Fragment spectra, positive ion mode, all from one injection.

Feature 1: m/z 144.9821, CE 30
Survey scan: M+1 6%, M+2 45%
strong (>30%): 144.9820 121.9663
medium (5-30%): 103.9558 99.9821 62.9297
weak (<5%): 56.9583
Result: Likely inorganic or metal-containing ion. Retention 13.3 min.

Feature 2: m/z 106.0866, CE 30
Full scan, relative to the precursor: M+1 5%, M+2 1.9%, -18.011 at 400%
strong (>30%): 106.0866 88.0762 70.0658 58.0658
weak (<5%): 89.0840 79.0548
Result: Likely Diethanolamine, OCCNCCO (C4H11NO2, [M+H]+). Class: Organonitrogen compounds. Retention 13.3 min.
Annotated peaks: 106.0866 = precursor; 88.0762 = C4H10NO+ loss of H2O; 70.0658 = C4H8N+ loss of 2 H2O; 58.0658 = C3H8N+ loss of CH4O2
Chance of each structure for C4H11NO2 [M+H]+: 0.71 Diethanolamine, OCCNCCO; 0.29 something else

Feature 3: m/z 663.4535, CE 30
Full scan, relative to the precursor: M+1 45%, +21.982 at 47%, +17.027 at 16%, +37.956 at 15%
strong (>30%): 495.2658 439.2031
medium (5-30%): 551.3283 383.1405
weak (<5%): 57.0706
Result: Ion formula C42H64O4P+; adduct and structure open. Retention 13.3 min.

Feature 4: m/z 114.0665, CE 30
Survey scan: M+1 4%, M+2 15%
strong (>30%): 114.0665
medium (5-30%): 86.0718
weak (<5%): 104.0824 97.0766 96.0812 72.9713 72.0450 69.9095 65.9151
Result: Tentatively Creatinine, CN1CC(=O)NC1=N or a related isomer (C4H7N3O, [M+H]+). Class: Carboxylic acids and derivatives. Retention 13.2 min.
Annotated peaks: 114.0665 = precursor; 86.0718 = C3H8N3+ loss of CO; 72.0450 = C3H6NO+ loss of CH2N2
Chance of each structure: 0.37 Creatinine, CN1CC(=O)NC1=N as [M+H]+; 0.07 Creatine, CN(CC(=O)O)C(=N)N as [M+H-H2O]+; 0.56 something else

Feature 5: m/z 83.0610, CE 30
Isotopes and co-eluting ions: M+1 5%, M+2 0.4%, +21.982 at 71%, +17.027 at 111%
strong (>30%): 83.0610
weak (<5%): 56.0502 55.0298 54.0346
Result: Best ion formula, uncertain: C4H7N2+. Class: Azoles. Retention 13.3 min.
Annotated peaks: 83.0610 = precursor; 56.0502 = C3H6N+ loss of HCN; 55.0298 = C2H3N2+ loss of C2H4; 54.0346 = C3H4N+ loss of CH3N
Chance of each structure for C4H6N2 [M+H]+: 0.32 Fomepizole, Cc1cn[nH]c1; 0.12 4-methylimidazole, Cc1cnc[nH]1; 0.04 1-Methylimidazole, Cn1ccnc1; 0.04 2-Methylimidazole, Cc1ncc[nH]1; 0.48 something else

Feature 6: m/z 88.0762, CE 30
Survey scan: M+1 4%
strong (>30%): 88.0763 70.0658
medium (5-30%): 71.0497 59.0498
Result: Likely formula C4H9NO ([M+H]+, ion C4H10NO+). Retention 13.3 min.
Annotated peaks: 88.0763 = precursor; 71.0497 = C4H7O+ loss of NH3; 70.0658 = C4H8N+ loss of H2O; 59.0498 = C3H7O+ loss of CH3N
Chance of each structure for C4H9NO [M+H]+: 0.12 3-aminobut-3-en-2-ol, C=C(N)C(C)O; 0.04 1-aminobut-3-en-1-ol, C=CCC(N)O; 0.04 2-methylazetidin-2-ol, CC1(O)CCN1; 0.80 something else

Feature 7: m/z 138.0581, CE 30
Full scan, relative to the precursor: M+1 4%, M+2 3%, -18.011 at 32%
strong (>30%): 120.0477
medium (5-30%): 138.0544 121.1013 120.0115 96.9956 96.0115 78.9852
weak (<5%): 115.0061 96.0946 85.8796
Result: Mass differences fit H2O to 120.0477. Tentative formulas, best first: C4H12NO2S+ (50% of fragment height). Top candidate: [M+H]+ of C4H11NO2S. If C4H12NO2S+: peaks explained: 120.0477 C4H10NOS+, 96.0115 CH6NO2S+, 78.9852 CH3O2S+. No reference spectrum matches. Retention 13.3 min.

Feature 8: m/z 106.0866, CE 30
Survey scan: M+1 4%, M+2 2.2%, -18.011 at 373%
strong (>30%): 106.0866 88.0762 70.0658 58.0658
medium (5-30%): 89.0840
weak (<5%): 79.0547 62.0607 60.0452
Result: Tentatively Diethanolamine, OCCNCCO (C4H11NO2, [M+H]+). Retention 13.3 min.
Annotated peaks: 106.0866 = precursor; 88.0762 = C4H10NO+ loss of H2O; 70.0658 = C4H8N+ loss of 2 H2O; 58.0658 = C3H8N+ loss of CH4O2
Chance of each structure for C4H11NO2 [M+H]+: 0.62 Diethanolamine, OCCNCCO; 0.38 something else

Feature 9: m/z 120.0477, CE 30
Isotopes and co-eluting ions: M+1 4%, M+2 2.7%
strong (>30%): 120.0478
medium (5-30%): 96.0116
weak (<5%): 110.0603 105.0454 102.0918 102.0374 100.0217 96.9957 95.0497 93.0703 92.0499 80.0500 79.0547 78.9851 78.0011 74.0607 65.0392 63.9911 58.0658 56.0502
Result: Mass differences fit H2O to 102.0374. Formula: undetermined. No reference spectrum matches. Retention 13.3 min.

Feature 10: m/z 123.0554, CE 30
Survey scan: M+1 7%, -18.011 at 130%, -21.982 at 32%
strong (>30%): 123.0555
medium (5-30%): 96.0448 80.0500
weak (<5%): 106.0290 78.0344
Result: Tentatively Nicotinamide, NC(=O)c1cccnc1 (C6H6N2O, [M+H]+). Class: Pyridines and derivatives. Retention 13.3 min.
Annotated peaks: 123.0555 = precursor; 106.0290 = C6H4NO+ loss of NH3; 96.0448 = C5H6NO+ loss of HCN; 80.0500 = C5H6N+ loss of HNCO
Chance of each structure for C6H6N2O [M+H]+: 0.64 Nicotinamide, NC(=O)c1cccnc1; 0.36 something else

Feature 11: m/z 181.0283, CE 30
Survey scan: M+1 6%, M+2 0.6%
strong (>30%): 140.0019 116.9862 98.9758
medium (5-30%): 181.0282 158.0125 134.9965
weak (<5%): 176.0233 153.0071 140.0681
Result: Reads as calcium adduct ion (CaC6H9N2O2+). Retention 13.3 min.

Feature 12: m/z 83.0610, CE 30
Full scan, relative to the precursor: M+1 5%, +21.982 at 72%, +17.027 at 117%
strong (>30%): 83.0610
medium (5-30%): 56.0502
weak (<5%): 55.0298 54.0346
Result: Best ion formula, uncertain: C4H7N2+. Class: Azoles. Retention 13.3 min.
Annotated peaks: 83.0610 = precursor; 56.0502 = C3H6N+ loss of HCN; 55.0298 = C2H3N2+ loss of C2H4; 54.0346 = C3H4N+ loss of CH3N
Chance of each structure for C4H6N2 [M+H]+: 0.32 Fomepizole, Cc1cn[nH]c1; 0.12 4-methylimidazole, Cc1cnc[nH]1; 0.04 1-Methylimidazole, Cn1ccnc1; 0.04 2-Methylimidazole, Cc1ncc[nH]1; 0.48 something else

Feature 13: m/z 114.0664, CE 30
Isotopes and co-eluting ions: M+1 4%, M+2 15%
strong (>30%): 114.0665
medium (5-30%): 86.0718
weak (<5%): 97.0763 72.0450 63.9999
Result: Likely formula C4H7N3O ([M+H]+, ion C4H8N3O+). Retention 13.3 min.
Annotated peaks: 114.0665 = precursor; 86.0718 = C3H8N3+ loss of CO; 72.0450 = C3H6NO+ loss of CH2N2
Chance of each structure for C4H7N3O [M+H]+: 0.26 Creatinine, Cn1cc(O)nc1N; 0.74 something else

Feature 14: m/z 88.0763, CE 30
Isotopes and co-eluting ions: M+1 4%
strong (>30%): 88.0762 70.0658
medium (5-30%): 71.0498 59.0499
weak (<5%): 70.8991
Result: Likely formula C4H9NO ([M+H]+, ion C4H10NO+). Retention 13.3 min.
Annotated peaks: 88.0762 = precursor; 71.0498 = C4H7O+ loss of NH3; 70.0658 = C4H8N+ loss of H2O; 59.0499 = C3H7O+ loss of CH3N
Chance of each structure for C4H9NO [M+H]+: 0.12 3-aminobut-3-en-2-ol, C=C(N)C(C)O; 0.04 1-aminobut-3-en-1-ol, C=CCC(N)O; 0.04 2-methylazetidin-2-ol, CC1(O)CCN1; 0.80 something else

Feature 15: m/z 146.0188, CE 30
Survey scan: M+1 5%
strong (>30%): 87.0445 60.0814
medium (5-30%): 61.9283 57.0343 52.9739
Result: Formula: undetermined. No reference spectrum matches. Retention 13.3 min.

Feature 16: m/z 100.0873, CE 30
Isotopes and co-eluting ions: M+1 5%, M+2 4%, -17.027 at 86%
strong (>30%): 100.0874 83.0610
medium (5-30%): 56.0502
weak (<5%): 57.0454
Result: Likely formula C4H9N3 ([M+H]+, ion C4H10N3+). Retention 13.3 min.
Annotated peaks: 100.0874 = precursor; 83.0610 = C4H7N2+ loss of NH3; 56.0502 = C3H6N+ loss of CH4N2

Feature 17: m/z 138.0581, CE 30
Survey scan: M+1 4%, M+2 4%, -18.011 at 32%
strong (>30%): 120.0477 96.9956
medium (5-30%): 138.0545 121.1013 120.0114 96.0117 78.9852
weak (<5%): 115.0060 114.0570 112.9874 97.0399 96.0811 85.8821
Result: Mass differences fit H2O to 120.0477. Formula: undetermined. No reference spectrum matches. Retention 13.3 min.

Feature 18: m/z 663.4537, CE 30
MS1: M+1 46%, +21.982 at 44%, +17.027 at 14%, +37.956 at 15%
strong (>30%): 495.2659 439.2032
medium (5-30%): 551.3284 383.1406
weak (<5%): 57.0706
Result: Ion formula C42H64O4P+; adduct and structure open. Retention 13.2 min.

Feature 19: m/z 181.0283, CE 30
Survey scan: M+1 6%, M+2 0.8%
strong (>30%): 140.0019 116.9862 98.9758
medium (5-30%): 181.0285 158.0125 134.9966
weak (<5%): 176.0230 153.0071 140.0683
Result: Reads as calcium adduct ion (CaC6H9N2O2+). Retention 13.3 min.

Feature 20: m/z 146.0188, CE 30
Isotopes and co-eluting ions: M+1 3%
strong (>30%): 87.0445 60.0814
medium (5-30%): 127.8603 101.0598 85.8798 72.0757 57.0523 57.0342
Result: Formula: undetermined. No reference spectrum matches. Retention 13.3 min.

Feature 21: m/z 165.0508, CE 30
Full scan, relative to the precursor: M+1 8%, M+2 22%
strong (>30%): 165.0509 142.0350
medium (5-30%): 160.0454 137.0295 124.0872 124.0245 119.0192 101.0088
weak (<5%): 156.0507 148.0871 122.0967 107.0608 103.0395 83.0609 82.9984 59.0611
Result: Reads as magnesium adduct ion (MgC6H9N2O2+). Retention 13.3 min.

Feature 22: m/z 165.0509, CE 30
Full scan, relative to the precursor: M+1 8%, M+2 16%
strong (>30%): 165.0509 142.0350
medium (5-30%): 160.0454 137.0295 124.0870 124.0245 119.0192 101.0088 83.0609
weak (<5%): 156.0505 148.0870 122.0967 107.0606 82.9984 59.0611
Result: Reads as magnesium adduct ion (MgC6H9N2O2+). Retention 13.3 min.

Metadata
Organism or sample type: Mus musculus
MS platform: Thermo Q Exactive HF-X Orbitrap
Extract: acetonitrile/methanol/water 4/4/2
Genotype: hepatic Pptc7 knockout
Treatment: fasting 18 h
Material: Liver
Method: HILIC positive mode
Sample: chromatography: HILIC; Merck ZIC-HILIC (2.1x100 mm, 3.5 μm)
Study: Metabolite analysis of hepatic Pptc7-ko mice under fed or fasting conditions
